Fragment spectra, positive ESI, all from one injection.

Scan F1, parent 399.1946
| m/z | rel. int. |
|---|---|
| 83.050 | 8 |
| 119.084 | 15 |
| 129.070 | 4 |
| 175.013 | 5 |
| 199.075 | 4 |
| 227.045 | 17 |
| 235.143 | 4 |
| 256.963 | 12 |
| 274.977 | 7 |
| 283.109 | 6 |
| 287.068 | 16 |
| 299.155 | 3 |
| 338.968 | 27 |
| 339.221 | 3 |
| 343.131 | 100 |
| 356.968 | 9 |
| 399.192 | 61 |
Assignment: Precursor loses C4H8 to 343.131. By mass alone: 83.050 C5H7O+. Formula: undetermined. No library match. It comes off at 1.0 min.

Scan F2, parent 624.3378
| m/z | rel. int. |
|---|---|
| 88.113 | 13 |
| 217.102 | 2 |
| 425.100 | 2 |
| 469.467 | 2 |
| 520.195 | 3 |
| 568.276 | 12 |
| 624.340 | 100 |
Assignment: Precursor loses C4H8 to 568.276. By mass alone: 88.113 C5H14N+. Formula: undetermined. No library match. It comes off at 1.0 min.

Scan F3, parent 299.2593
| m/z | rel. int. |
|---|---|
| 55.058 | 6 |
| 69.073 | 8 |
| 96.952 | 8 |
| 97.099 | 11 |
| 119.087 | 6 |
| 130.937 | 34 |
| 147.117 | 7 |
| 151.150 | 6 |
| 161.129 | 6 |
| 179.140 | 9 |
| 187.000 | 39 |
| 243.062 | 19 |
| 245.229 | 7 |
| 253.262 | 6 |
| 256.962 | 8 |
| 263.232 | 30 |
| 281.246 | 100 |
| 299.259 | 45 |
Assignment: Ion formula C18H35O3+; adduct and structure open. This scan alone may not settle the call. It comes off at 1.0 min.

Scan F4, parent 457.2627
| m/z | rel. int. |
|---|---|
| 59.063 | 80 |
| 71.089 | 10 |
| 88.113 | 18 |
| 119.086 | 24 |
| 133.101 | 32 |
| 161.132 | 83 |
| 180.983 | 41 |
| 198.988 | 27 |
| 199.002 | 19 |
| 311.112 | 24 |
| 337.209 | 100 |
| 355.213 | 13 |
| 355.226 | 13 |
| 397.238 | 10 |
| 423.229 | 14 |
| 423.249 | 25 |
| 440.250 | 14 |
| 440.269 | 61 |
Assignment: By mass alone: 133.101 C10H13+, 119.086 C9H11+, 88.113 C5H14N+. Formula: undetermined. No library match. It comes off at 1.0 min.

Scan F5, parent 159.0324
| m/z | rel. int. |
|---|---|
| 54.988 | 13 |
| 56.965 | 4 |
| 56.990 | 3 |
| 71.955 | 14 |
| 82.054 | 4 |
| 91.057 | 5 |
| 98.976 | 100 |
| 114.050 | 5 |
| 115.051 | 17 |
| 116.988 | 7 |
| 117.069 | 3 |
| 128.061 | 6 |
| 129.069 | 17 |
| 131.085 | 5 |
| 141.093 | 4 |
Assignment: Likely inorganic or metal-containing ion. Estimated probability 0.80. It comes off at 1.1 min.

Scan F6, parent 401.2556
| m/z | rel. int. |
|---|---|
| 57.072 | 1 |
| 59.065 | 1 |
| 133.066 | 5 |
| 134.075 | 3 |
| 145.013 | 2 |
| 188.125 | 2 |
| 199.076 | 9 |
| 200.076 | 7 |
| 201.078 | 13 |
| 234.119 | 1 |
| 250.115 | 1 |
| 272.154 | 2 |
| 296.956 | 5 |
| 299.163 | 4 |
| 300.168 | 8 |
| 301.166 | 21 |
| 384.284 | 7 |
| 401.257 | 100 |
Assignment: Ion formula C18H40O7P+; adduct and structure open. The selected precursor is its M+2 isotope peak. It comes off at 1.2 min.

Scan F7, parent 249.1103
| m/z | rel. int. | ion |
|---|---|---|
| 69.033 | 4 | C4H5O+ |
| 77.037 | 5 | C6H5+ |
| 79.056 | 5 |  |
| 99.047 | 8 |  |
| 103.055 | 5 | C8H7+ |
| 105.066 | 5 |  |
| 105.075 | 4 |  |
| 107.089 | 3 |  |
| 133.065 | 100 | C9H9O+ |
| 143.085 | 4 |  |
| 143.094 | 4 |  |
| 151.076 | 7 | C9H11O2+ (C5H6O2 lost) |
| 189.040 | 4 |  |
| 203.090 | 6 |  |
| 203.111 | 5 |  |
| 231.107 | 11 |  |
| 234.131 | 7 |  |
| 249.113 | 49 | precursor |
Assignment: Tentative composition C14H17O4+. The call may need more than this one scan. Estimated probability 0.68. It comes off at 1.3 min.

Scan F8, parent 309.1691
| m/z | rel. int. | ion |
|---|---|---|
| 105.068 | 21 |  |
| 111.026 | 7 |  |
| 123.119 | 10 |  |
| 133.064 | 100 | C9H9O+ |
| 144.088 | 5 |  |
| 147.122 | 8 |  |
| 159.080 | 14 | C11H11O+ |
| 159.115 | 10 |  |
| 193.122 | 15 | C12H17O2+ |
| 221.001 | 13 |  |
| 231.095 | 13 |  |
| 231.101 | 16 | C14H15O3+ (C3H10O2 lost) |
| 231.111 | 7 |  |
| 249.113 | 60 | C14H17O4+ (C3H8O lost) |
Assignment: Tentative composition C17H25O5+. Estimated probability 0.74. It comes off at 1.3 min.

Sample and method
Organism or sample type: Homo sapiens
Sample: clinical group: retinal detachment; material: vitreous body; method: positive mode
Study: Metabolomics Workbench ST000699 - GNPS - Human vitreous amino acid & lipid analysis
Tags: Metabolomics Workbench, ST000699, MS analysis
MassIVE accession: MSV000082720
